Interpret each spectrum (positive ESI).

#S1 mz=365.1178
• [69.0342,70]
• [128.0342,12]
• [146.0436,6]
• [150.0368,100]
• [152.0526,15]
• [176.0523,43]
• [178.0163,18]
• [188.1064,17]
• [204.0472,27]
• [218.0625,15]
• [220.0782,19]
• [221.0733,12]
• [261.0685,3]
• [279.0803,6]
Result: Ion formula probably C17H21N2O5S+. RT = 40.9 min.
Assigned peaks: 279.0803 C13H15N2O3S+ (loss of C4H6O2) | 221.0733 C11H13N2OS+ (loss of C6H8O4) | 220.0782 C12H14NOS+ (loss of C5H7NO4) | 218.0625 C12H12NOS+ (loss of C5H9NO4) | 204.0472 C11H10NOS+ (loss of C6H11NO4) | 188.1064 C12H14NO+ (loss of C5H7NO4S) | 178.0163 C5H8NO4S+ (loss of C12H13NO) | 176.0523 C10H10NS+ (loss of C7H11NO5) | 152.0526 C8H10NS+ | 150.0368 C8H8NS+ | 146.0436 C5H8NO4+ | 128.0342 C5H6NO3+ | 69.0342 C4H5O+

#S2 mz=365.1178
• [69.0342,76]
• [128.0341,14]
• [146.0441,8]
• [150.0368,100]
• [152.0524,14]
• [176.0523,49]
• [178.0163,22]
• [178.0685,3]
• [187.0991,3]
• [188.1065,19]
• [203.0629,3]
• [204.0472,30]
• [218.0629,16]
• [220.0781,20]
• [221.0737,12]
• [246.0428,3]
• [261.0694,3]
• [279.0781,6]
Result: Ion formula probably C17H21N2O5S+. RT = 40.9 min.
Assigned peaks: 279.0781 C13H15N2O3S+ (loss of C4H6O2) | 221.0737 C11H13N2OS+ (loss of C6H8O4) | 220.0781 C12H14NOS+ (loss of C5H7NO4) | 218.0629 C12H12NOS+ (loss of C5H9NO4) | 204.0472 C11H10NOS+ (loss of C6H11NO4) | 188.1065 C12H14NO+ (loss of C5H7NO4S) | 178.0163 C5H8NO4S+ (loss of C12H13NO) | 176.0523 C10H10NS+ (loss of C7H11NO5) | 152.0524 C8H10NS+ | 150.0368 C8H8NS+ | 146.0441 C5H8NO4+ | 128.0341 C5H6NO3+ | 69.0342 C4H5O+

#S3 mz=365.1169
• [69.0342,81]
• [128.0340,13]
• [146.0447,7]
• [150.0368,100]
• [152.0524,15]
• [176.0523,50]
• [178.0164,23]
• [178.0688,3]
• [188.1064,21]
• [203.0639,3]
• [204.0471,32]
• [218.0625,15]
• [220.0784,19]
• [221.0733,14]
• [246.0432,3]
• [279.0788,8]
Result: Ion formula probably C17H21N2O5S+. RT = 41.0 min.
Assigned peaks: 279.0788 C13H15N2O3S+ (loss of C4H6O2) | 221.0733 C11H13N2OS+ (loss of C6H8O4) | 220.0784 C12H14NOS+ (loss of C5H7NO4) | 218.0625 C12H12NOS+ (loss of C5H9NO4) | 204.0471 C11H10NOS+ (loss of C6H11NO4) | 188.1064 C12H14NO+ (loss of C5H7NO4S) | 178.0164 C5H8NO4S+ (loss of C12H13NO) | 176.0523 C10H10NS+ (loss of C7H11NO5) | 152.0524 C8H10NS+ | 150.0368 C8H8NS+ | 146.0447 C5H8NO4+ | 128.0340 C5H6NO3+ | 69.0342 C4H5O+

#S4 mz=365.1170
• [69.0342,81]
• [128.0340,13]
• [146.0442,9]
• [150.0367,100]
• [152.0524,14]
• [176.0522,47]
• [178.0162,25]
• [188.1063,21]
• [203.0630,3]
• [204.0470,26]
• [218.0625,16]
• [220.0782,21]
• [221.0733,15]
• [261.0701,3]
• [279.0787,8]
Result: Ion formula probably C17H21N2O5S+. RT = 41.0 min.
Assigned peaks: 279.0787 C13H15N2O3S+ (loss of C4H6O2) | 221.0733 C11H13N2OS+ (loss of C6H8O4) | 220.0782 C12H14NOS+ (loss of C5H7NO4) | 218.0625 C12H12NOS+ (loss of C5H9NO4) | 204.0470 C11H10NOS+ (loss of C6H11NO4) | 188.1063 C12H14NO+ (loss of C5H7NO4S) | 178.0162 C5H8NO4S+ (loss of C12H13NO) | 176.0522 C10H10NS+ (loss of C7H11NO5) | 152.0524 C8H10NS+ | 150.0367 C8H8NS+ | 146.0442 C5H8NO4+ | 128.0340 C5H6NO3+ | 69.0342 C4H5O+

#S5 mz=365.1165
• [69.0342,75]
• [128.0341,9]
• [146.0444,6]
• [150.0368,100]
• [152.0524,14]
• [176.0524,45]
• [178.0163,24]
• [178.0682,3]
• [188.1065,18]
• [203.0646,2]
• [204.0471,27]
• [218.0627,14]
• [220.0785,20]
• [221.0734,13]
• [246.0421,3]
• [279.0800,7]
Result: Ion formula probably C17H21N2O5S+. RT = 41.0 min.
Assigned peaks: 279.0800 C13H15N2O3S+ (loss of C4H6O2) | 221.0734 C11H13N2OS+ (loss of C6H8O4) | 220.0785 C12H14NOS+ (loss of C5H7NO4) | 218.0627 C12H12NOS+ (loss of C5H9NO4) | 204.0471 C11H10NOS+ (loss of C6H11NO4) | 188.1065 C12H14NO+ (loss of C5H7NO4S) | 178.0163 C5H8NO4S+ (loss of C12H13NO) | 176.0524 C10H10NS+ (loss of C7H11NO5) | 152.0524 C8H10NS+ | 150.0368 C8H8NS+ | 146.0444 C5H8NO4+ | 128.0341 C5H6NO3+ | 69.0342 C4H5O+

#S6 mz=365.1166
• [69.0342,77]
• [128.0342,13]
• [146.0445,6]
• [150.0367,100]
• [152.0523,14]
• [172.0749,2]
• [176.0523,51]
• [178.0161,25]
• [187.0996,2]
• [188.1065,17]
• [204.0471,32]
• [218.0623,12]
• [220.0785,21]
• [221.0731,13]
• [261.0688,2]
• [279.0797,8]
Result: Ion formula probably C17H21N2O5S+. RT = 41.0 min.
Assigned peaks: 279.0797 C13H15N2O3S+ (loss of C4H6O2) | 221.0731 C11H13N2OS+ (loss of C6H8O4) | 220.0785 C12H14NOS+ (loss of C5H7NO4) | 218.0623 C12H12NOS+ (loss of C5H9NO4) | 204.0471 C11H10NOS+ (loss of C6H11NO4) | 188.1065 C12H14NO+ (loss of C5H7NO4S) | 178.0161 C5H8NO4S+ (loss of C12H13NO) | 176.0523 C10H10NS+ (loss of C7H11NO5) | 152.0523 C8H10NS+ | 150.0367 C8H8NS+ | 146.0445 C5H8NO4+ | 128.0342 C5H6NO3+ | 69.0342 C4H5O+

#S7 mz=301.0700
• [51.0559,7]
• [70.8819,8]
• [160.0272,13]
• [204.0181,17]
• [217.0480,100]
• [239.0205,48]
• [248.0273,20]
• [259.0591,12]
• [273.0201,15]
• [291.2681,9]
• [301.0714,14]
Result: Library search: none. Candidate ion formulas, none certain: C10H14N4O5P+ 0.33. Mass differences fit C2H2O to 259.0591. RT = 41.0 min

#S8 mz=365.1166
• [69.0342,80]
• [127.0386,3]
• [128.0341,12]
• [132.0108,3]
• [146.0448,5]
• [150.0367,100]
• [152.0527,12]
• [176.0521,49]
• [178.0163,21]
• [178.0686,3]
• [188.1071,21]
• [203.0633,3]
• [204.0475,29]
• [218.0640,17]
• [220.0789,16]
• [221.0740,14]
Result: Ion formula probably C17H21N2O5S+. RT = 41.1 min.
Assigned peaks: 221.0740 C11H13N2OS+ (loss of C6H8O4) | 220.0789 C12H14NOS+ (loss of C5H7NO4) | 218.0640 C12H12NOS+ (loss of C5H9NO4) | 204.0475 C11H10NOS+ (loss of C6H11NO4) | 188.1071 C12H14NO+ (loss of C5H7NO4S) | 178.0163 C5H8NO4S+ (loss of C12H13NO) | 176.0521 C10H10NS+ (loss of C7H11NO5) | 152.0527 C8H10NS+ | 150.0367 C8H8NS+ | 146.0448 C5H8NO4+ | 128.0341 C5H6NO3+ | 69.0342 C4H5O+

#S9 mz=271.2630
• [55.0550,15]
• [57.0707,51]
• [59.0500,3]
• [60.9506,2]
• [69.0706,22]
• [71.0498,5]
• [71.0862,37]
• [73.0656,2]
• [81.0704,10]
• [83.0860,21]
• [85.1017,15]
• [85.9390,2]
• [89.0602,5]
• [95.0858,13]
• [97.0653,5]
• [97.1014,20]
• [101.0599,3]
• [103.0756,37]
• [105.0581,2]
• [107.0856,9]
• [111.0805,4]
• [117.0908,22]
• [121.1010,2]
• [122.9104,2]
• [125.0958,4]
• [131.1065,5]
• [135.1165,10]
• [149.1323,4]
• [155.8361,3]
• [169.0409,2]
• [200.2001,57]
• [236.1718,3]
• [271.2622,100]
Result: C17H35O2+; most likely C17H34O2 as [M+H]+. No structure assigned. Class: Fatty Acyls. RT = 41.1 min.
Assigned peaks: 271.2622 C17H35O2+ (precursor) | 149.1323 C11H17+ (loss of C6H18O2) | 135.1165 C10H15+ (loss of C7H20O2) | 131.1065 C7H15O2+ (loss of C10H20) | 125.0958 C8H13O+ (loss of C9H22O) | 121.1010 C9H13+ (loss of C8H22O2) | 117.0908 C6H13O2+ (loss of C11H22) | 111.0805 C7H11O+ (loss of C10H24O) | 107.0856 C8H11+ (loss of C9H24O2) | 103.0756 C5H11O2+ (loss of C12H24) | 101.0599 C5H9O2+ (loss of C12H26) | 97.1014 C7H13+ (loss of C10H22O2) | 97.0653 C6H9O+ (loss of C11H26O) | 95.0858 C7H11+ (loss of C10H24O2) | 85.1017 C6H13+ (loss of C11H22O2) | 83.0860 C6H11+ (loss of C11H24O2) | 81.0704 C6H9+ (loss of C11H26O2) | 73.0656 C4H9O+ (loss of C13H26O) | 71.0862 C5H11+ | 71.0498 C4H7O+ | 69.0706 C5H9+ | 59.0500 C3H7O+ | 57.0707 C4H9+ | 55.0550 C4H7+
Structure candidates for C17H34O2 [M+H]+, most likely first: Methyl hexadecanoate, CCCCCCCCCCCCCCCC(=O)OC (37%) | something else (63%)

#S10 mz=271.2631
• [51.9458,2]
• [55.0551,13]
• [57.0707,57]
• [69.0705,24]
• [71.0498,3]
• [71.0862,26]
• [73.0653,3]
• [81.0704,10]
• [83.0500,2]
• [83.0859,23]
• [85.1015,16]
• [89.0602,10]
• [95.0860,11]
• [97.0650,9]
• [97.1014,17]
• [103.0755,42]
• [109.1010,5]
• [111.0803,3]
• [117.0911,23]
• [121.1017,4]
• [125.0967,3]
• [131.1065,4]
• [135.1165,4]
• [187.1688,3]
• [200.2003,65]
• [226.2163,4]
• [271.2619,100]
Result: C17H35O2+; most likely C17H34O2 as [M+H]+. No structure assigned. RT = 41.2 min.
Assigned peaks: 271.2619 C17H35O2+ (precursor) | 187.1688 C11H23O2+ (loss of C6H12) | 135.1165 C10H15+ (loss of C7H20O2) | 131.1065 C7H15O2+ (loss of C10H20) | 125.0967 C8H13O+ (loss of C9H22O) | 121.1017 C9H13+ (loss of C8H22O2) | 117.0911 C6H13O2+ (loss of C11H22) | 111.0803 C7H11O+ (loss of C10H24O) | 109.1010 C8H13+ (loss of C9H22O2) | 103.0755 C5H11O2+ (loss of C12H24) | 97.1014 C7H13+ (loss of C10H22O2) | 97.0650 C6H9O+ (loss of C11H26O) | 95.0860 C7H11+ (loss of C10H24O2) | 85.1015 C6H13+ (loss of C11H22O2) | 83.0859 C6H11+ (loss of C11H24O2) | 81.0704 C6H9+ (loss of C11H26O2) | 73.0653 C4H9O+ (loss of C13H26O) | 71.0862 C5H11+ | 71.0498 C4H7O+ | 69.0705 C5H9+ | 57.0707 C4H9+ | 55.0551 C4H7+
Structure candidates for C17H34O2 [M+H]+, most likely first: Methyl hexadecanoate, CCCCCCCCCCCCCCCC(=O)OC (37%) | something else (63%)

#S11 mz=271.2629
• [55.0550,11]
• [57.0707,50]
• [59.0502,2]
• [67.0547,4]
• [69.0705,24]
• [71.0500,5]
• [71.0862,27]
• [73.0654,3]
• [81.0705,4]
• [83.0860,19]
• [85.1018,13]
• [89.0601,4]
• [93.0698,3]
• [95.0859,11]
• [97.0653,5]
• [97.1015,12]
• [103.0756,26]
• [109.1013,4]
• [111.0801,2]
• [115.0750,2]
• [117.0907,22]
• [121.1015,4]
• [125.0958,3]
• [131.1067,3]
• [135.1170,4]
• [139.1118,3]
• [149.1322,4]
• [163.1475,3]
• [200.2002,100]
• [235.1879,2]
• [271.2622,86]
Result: C17H35O2+; most likely C17H34O2 as [M+H]+. No structure assigned. RT = 41.2 min.
Assigned peaks: 271.2622 C17H35O2+ (precursor) | 149.1322 C11H17+ (loss of C6H18O2) | 135.1170 C10H15+ (loss of C7H20O2) | 117.0907 C6H13O2+ (loss of C11H22) | 103.0756 C5H11O2+ (loss of C12H24) | 97.1015 C7H13+ (loss of C10H22O2) | 97.0653 C6H9O+ (loss of C11H26O) | 95.0859 C7H11+ (loss of C10H24O2) | 85.1018 C6H13+ (loss of C11H22O2) | 83.0860 C6H11+ (loss of C11H24O2) | 81.0705 C6H9+ (loss of C11H26O2) | 71.0862 C5H11+ | 71.0500 C4H7O+ | 69.0705 C5H9+ | 57.0707 C4H9+ | 55.0550 C4H7+

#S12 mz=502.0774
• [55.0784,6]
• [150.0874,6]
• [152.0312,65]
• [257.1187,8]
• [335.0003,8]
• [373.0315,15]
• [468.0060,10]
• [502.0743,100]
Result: C21H21NNaO10S+; most likely C21H21NO10S as [M+Na]+. No structure assigned. This ion alone may not settle the call. RT = 41.2 min.
Assigned peaks: 502.0743 C21H21NNaO10S+ (precursor) | 152.0312 C5H7NNaO3+

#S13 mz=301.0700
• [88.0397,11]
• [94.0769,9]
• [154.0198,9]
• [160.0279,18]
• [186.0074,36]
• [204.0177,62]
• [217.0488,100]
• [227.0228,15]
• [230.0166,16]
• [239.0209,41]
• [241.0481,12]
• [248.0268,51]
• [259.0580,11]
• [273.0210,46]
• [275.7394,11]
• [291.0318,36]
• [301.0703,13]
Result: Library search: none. No formula scored well. Mass differences fit C2H2O to 259.0580, C2H4O2 to 241.0481. Small ions: 88.0397 C3H6NO2+. RT = 41.2 min

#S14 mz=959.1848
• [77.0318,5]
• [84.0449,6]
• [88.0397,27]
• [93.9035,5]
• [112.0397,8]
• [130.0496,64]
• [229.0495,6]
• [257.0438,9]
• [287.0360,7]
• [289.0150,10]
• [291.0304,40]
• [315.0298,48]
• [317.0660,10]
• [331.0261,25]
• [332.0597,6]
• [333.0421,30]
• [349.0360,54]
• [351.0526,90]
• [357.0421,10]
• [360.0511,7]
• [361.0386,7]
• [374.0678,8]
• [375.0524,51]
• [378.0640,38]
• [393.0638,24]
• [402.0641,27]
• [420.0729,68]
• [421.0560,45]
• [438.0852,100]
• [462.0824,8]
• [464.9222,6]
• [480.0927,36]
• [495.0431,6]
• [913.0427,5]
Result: C42H43N2O20S2+; most likely C21H21NO10S as [2M+H]+. No structure assigned. This ion alone may not settle the call. RT = 41.2 min.
Assigned peaks: 130.0496 C5H8NO3+ | 112.0397 C5H6NO2+ | 88.0397 C3H6NO2+ | 84.0449 C4H6NO+

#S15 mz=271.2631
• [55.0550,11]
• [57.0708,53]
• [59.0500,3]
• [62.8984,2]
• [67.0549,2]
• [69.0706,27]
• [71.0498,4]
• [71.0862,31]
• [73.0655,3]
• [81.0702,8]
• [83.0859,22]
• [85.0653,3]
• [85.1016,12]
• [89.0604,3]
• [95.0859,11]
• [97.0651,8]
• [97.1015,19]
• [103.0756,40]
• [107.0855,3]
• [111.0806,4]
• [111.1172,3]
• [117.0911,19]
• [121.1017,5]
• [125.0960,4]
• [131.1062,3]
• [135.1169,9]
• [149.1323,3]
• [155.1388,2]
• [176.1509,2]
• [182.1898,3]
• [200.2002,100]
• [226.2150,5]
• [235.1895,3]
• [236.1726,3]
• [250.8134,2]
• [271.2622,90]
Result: C17H35O2+; most likely C17H34O2 as [M+H]+. No structure assigned. RT = 41.2 min.
Assigned peaks: 271.2622 C17H35O2+ (precursor) | 135.1169 C10H15+ (loss of C7H20O2) | 125.0960 C8H13O+ (loss of C9H22O) | 121.1017 C9H13+ (loss of C8H22O2) | 117.0911 C6H13O2+ (loss of C11H22) | 103.0756 C5H11O2+ (loss of C12H24) | 97.1015 C7H13+ (loss of C10H22O2) | 97.0651 C6H9O+ (loss of C11H26O) | 95.0859 C7H11+ (loss of C10H24O2) | 85.1016 C6H13+ (loss of C11H22O2) | 83.0859 C6H11+ (loss of C11H24O2) | 81.0702 C6H9+ (loss of C11H26O2) | 71.0862 C5H11+ | 69.0706 C5H9+ | 57.0708 C4H9+ | 55.0550 C4H7+

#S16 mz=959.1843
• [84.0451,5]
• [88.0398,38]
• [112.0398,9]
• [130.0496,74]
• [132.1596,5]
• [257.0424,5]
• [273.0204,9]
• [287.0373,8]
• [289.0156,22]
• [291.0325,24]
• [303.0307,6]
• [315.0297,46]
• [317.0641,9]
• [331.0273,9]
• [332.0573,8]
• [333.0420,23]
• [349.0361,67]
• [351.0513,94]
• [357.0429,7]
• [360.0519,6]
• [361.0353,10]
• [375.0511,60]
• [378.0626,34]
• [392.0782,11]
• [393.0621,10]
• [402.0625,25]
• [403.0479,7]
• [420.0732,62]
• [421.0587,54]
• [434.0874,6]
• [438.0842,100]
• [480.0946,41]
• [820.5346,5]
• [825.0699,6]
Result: C42H43N2O20S2+; most likely C21H21NO10S as [2M+H]+. No structure assigned. This ion alone may not settle the call. RT = 41.2 min.
Assigned peaks: 130.0496 C5H8NO3+ | 112.0398 C5H6NO2+ | 88.0398 C3H6NO2+ | 84.0451 C4H6NO+

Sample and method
Source: Streptomyces coelicolor
Mass spectrometer: Diones UltiMate 3000
Preparation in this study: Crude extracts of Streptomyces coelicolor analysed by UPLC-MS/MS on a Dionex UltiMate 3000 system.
Data set: Streptomyces data August 2019
